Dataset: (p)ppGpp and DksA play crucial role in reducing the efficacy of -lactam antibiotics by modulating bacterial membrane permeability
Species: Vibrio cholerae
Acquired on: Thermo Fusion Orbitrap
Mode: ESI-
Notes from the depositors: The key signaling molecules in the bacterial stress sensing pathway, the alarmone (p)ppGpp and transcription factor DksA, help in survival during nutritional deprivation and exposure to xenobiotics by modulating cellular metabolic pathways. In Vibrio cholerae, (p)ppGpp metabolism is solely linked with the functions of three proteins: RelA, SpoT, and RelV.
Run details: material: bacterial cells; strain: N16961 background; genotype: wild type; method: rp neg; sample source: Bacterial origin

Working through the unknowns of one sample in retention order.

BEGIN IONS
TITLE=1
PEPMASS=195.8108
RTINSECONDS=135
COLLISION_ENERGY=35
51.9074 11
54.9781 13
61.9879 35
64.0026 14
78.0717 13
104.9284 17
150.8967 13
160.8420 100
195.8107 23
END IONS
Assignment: Reads as inorganic or metal-containing ion.

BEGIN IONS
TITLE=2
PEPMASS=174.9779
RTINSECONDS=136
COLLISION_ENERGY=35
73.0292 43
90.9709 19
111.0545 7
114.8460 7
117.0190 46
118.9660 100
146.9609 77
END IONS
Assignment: Not annotated. The spectrum may be mixed.

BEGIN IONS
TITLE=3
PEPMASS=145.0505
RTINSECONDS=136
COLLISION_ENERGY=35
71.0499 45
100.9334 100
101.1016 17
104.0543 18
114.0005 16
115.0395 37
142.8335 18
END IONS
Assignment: The ion is C6H9O4-. Much of the strong signal is not assigned to this ion.
